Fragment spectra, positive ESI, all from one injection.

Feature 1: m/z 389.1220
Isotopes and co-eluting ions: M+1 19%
strong (>30%): 115.073 117.068 [C9H9+] 183.118 [C14H15+] 189.093 [C12H13O2+]
medium (5-30%): 131.081 143.082 174.064 178.077 203.142 342.185
[M+H]+ of C20H20O8: 5-Demethylnobiletin, COc1ccc(-c2cc(=O)c3c(O)c(OC)c(OC)c(OC)c3o2)cc1OC, or an isomer much like it. Likely class: Flavonoids. This scan alone may not settle the call. (p = 0.93). Observed at 0.3 min. Collision energy 20.
Structure candidates for C20H20O8 [M+H]+, most likely first: 5-Demethylnobiletin, COc1ccc(-c2cc(=O)c3c(O)c(OC)c(OC)c(OC)c3o2)cc1OC 45%; UNII-8YB4C23QVN, COc1ccc(-c2cc(=O)c3c(OC)c(OC)c(O)c(OC)c3o2)cc1OC 6%; something else 49%

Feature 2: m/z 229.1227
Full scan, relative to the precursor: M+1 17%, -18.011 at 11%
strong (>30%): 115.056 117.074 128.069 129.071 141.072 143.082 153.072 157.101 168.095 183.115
Ion formula C15H17O2+; adduct and structure open. Observed at 0.5 min. Collision energy 20.

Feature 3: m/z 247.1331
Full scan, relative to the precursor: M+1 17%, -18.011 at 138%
strong (>30%): 105.071 [C8H9+] 128.064 129.071 [C10H9+] 141.071 [C11H9+] 143.088 145.104 153.070 [C12H9+ loss of C3H10O3] 155.087 168.094 183.118 [C14H15+ loss of CH2O2 + H2O]
Ion formula C15H19O3+; adduct and structure open. This ion alone may not settle the call. (p = 0.98). Observed at 0.4 min. Collision energy 20.

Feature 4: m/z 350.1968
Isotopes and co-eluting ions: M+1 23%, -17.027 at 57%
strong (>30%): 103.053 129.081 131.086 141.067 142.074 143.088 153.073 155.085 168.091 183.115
Likely formula C19H24O5 ([M+NH4]+, ion C19H28NO5+). Much of the strong signal is not assigned to this ion. Observed at 0.5 min. Collision energy 20.

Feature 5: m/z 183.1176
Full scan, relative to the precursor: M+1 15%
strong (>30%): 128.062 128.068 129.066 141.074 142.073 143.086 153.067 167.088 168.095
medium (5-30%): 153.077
Ion formula C14H15+; adduct and structure open. May be an in-source fragment. Much of the strong signal is not assigned to this ion. Observed at 0.4 min. Collision energy 20.

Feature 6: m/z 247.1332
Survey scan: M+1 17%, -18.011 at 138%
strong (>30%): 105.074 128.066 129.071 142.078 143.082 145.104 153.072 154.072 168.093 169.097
Likely formula C15H18O3 ([M+H]+, ion C15H19O3+). Much of the strong signal is not assigned to this ion. Observed at 0.4 min. Collision energy 20.

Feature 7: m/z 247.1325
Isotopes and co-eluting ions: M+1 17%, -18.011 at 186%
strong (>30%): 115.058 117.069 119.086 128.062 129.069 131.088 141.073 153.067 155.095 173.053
Ion formula C15H19O3+; adduct and structure open. Much of the strong signal is not assigned to this ion. Observed at 0.5 min. Collision energy 20.

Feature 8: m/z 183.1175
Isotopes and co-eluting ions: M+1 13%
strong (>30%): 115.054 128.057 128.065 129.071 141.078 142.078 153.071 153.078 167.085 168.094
Ion formula probably C14H15+. Observed at 0.5 min. Collision energy 20.

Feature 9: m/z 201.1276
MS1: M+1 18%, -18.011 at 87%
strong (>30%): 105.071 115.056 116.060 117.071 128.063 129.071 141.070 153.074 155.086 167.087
Ion formula probably C14H17O+. Observed at 0.4 min. Collision energy 20.

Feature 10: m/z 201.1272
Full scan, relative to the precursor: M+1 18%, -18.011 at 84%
strong (>30%): 105.072 117.072 128.063 129.069 [C10H9+ loss of C4H8O] 131.087 [C10H11+ loss of C4H6O] 141.071 [C11H9+ loss of C3H8O] 142.080 143.084 [C11H11+ loss of C3H6O] 153.069 [C12H9+ loss of C2H8O] 155.092
Ion formula probably C14H17O+. (p = 0.59). Observed at 0.4 min. Collision energy 20.

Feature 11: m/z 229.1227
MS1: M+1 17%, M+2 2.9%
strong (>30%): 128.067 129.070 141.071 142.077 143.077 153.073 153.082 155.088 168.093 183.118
Ion formula C15H17O2+; adduct and structure open. Much of the strong signal is not assigned to this ion. Observed at 0.4 min. Collision energy 20.

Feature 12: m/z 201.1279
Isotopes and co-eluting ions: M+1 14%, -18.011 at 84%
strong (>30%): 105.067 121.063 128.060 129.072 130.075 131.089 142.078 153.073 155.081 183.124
Ion formula probably C14H17O+. Much of the strong signal is not assigned to this ion. Observed at 0.4 min. Collision energy 20.

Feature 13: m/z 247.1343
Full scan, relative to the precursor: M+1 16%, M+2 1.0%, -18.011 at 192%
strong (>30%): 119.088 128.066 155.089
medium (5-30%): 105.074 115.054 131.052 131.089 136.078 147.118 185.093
Ion formula probably C15H19O3+. Much of the strong signal is not assigned to this ion. Observed at 0.5 min. Collision energy 20.

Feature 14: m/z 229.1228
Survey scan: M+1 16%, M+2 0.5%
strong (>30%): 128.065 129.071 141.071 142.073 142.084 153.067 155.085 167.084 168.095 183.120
Ion formula C15H17O2+; adduct and structure open. This ion alone may not settle the call. Observed at 0.4 min. Collision energy 20.

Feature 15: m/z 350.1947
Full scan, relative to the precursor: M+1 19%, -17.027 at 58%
strong (>30%): 117.070 [C9H9+] 141.074 142.085 143.085 [C11H11+] 153.070 [C12H9+] 155.087 [C12H11+] 157.107 168.090 183.119 [C14H15+] 185.135 [C14H17+]
Ion formula probably C19H28NO5+. (p = 0.84). Observed at 0.5 min. Collision energy 20.

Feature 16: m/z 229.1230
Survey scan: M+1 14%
strong (>30%): 115.054 [C9H7+] 128.061 129.071 [C10H9+] 153.072 154.078 155.085 [C12H11+ loss of C3H6O2] 157.101 [C12H13+ loss of C3H4O2] 167.094 168.094 183.114
Ion formula probably C15H17O2+. (p = 0.82). Observed at 0.5 min. Collision energy 20.
Structure candidates for C15H16O2 [M+H]+, most likely first: Chamazulenecarboxylic acid, Cc1ccc(C(C)C(=O)O)cc2c(C)ccc1-2 19%; something else 81%

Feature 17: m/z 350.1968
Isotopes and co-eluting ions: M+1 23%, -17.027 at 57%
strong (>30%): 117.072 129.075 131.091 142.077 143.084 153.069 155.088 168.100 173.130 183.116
Ion formula probably C19H28NO5+. Observed at 0.5 min. Collision energy 20.

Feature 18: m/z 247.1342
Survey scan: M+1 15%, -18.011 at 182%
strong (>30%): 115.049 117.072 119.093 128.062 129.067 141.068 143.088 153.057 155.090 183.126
Ion formula probably C15H19O3+. Much of the strong signal is not assigned to this ion. Observed at 0.5 min. Collision energy 20.

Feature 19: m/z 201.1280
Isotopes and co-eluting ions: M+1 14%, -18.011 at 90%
strong (>30%): 105.071 [C8H9+ loss of C6H8O] 115.055 [C9H7+ loss of C5H10O] 116.062 117.069 [C9H9+ loss of C5H8O] 127.051 128.060 131.085 [C10H11+ loss of C4H6O] 142.081 143.085 [C11H11+ loss of C3H6O] 153.071 [C12H9+ loss of C2H8O]
Ion formula probably C14H17O+. (p = 0.59). Observed at 0.3 min. Collision energy 20.

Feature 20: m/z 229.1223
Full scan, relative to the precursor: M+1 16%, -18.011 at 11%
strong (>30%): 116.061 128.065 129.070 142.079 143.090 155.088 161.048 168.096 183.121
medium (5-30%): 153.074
Ion formula C15H17O2+; adduct and structure open. This ion alone may not settle the call. Much of the strong signal is not assigned to this ion. Observed at 0.5 min. Collision energy 20.

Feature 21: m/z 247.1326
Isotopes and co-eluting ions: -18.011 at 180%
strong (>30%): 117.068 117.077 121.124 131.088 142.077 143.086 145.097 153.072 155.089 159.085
Ion formula C15H19O3+; adduct and structure open. Much of the strong signal is not assigned to this ion. Observed at 0.5 min. Collision energy 20.

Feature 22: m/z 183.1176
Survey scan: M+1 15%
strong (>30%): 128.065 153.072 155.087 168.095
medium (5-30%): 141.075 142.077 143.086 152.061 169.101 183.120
Ion formula C14H15+; adduct and structure open. May be an in-source fragment. Observed at 0.4 min. Collision energy 20.

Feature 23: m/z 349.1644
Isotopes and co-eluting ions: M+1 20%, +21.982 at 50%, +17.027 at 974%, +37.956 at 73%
strong (>30%): 103.054 [C8H7+] 105.073 117.067 131.085 [C10H11+] 141.073 142.082 143.086 [C11H11+] 153.070 [C12H9+] 155.087 [C12H11+] 168.094
Ion formula probably C19H25O6+. Likely class: Prenol lipids. (p = 0.81). Observed at 0.4 min. Collision energy 20.

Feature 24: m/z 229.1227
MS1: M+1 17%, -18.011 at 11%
strong (>30%): 117.069 [C9H9+] 128.061 129.070 [C10H9+] 141.071 [C11H9+ loss of C4H8O2] 153.071 [C12H9+ loss of C3H8O2] 168.090 183.118 [C14H15+ loss of CH2O2]
medium (5-30%): 105.073 142.083 143.084
Ion formula C15H17O2+; adduct and structure open. This scan alone may not settle the call. (p = 0.95). Observed at 0.5 min. Collision energy 20.

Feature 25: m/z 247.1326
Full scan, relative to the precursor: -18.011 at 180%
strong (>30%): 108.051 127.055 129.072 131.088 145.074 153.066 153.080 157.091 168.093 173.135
Ion formula C15H19O3+; adduct and structure open. Much of the strong signal is not assigned to this ion. Observed at 0.5 min. Collision energy 20.

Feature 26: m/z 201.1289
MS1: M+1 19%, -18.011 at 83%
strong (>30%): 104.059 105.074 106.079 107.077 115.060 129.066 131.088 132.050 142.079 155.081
Ion formula C14H17O+; adduct and structure open. This scan alone may not settle the call. Much of the strong signal is not assigned to this ion. Observed at 0.4 min. Collision energy 20.

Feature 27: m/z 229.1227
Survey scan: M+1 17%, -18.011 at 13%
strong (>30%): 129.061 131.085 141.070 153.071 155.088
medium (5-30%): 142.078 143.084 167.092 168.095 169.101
Ion formula probably C15H17O2+. Much of the strong signal is not assigned to this ion. Observed at 0.5 min. Collision energy 20.

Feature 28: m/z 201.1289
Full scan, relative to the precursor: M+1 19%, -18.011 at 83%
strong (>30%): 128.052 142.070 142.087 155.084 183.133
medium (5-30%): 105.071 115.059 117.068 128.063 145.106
Ion formula C14H17O+; adduct and structure open. This scan alone may not settle the call. Much of the strong signal is not assigned to this ion. Observed at 0.4 min. Collision energy 20.

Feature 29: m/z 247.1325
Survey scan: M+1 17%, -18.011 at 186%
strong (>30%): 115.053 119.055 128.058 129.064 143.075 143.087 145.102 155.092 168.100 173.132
Ion formula C15H19O3+; adduct and structure open. Much of the strong signal is not assigned to this ion. Observed at 0.5 min. Collision energy 20.

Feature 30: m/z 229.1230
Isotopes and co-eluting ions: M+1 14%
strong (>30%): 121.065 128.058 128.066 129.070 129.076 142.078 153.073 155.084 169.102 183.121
Ion formula C15H17O2+; adduct and structure open. This ion alone may not settle the call. Much of the strong signal is not assigned to this ion. Observed at 0.5 min. Collision energy 20.

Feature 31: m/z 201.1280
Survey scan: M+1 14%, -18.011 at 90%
strong (>30%): 115.053 [C9H7+ loss of C5H10O] 117.073 128.063 129.068 [C10H9+ loss of C4H8O] 131.085 [C10H11+ loss of C4H6O] 141.072 142.076 143.085 [C11H11+ loss of C3H6O] 153.070 [C12H9+ loss of C2H8O] 155.088
Ion formula probably C14H17O+. (p = 0.59). Observed at 0.3 min. Collision energy 20.

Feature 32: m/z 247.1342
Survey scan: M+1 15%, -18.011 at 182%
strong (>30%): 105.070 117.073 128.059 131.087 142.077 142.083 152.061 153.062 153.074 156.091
Ion formula probably C15H19O3+. Much of the strong signal is not assigned to this ion. Observed at 0.5 min. Collision energy 20.

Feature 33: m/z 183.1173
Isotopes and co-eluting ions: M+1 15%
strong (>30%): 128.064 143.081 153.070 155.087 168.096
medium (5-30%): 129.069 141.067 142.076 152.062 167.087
Ion formula C14H15+; adduct and structure open. May be an in-source fragment. Much of the strong signal is not assigned to this ion. Observed at 0.4 min. Collision energy 20.

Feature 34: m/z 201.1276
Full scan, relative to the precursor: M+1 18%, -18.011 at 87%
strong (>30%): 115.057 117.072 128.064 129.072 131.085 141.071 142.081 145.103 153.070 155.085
Ion formula C14H17O+; adduct and structure open. This ion alone may not settle the call. Much of the strong signal is not assigned to this ion. Observed at 0.4 min. Collision energy 20.

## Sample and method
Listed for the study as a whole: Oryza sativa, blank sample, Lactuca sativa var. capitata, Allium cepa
MS platform: Waters Xevo G2 Q-Tof
Run details: growth med: soil (promix and vermiculite); cultivar: Yanagawarisou; tissue: leaf, stem; organism: Arctium lappa
Data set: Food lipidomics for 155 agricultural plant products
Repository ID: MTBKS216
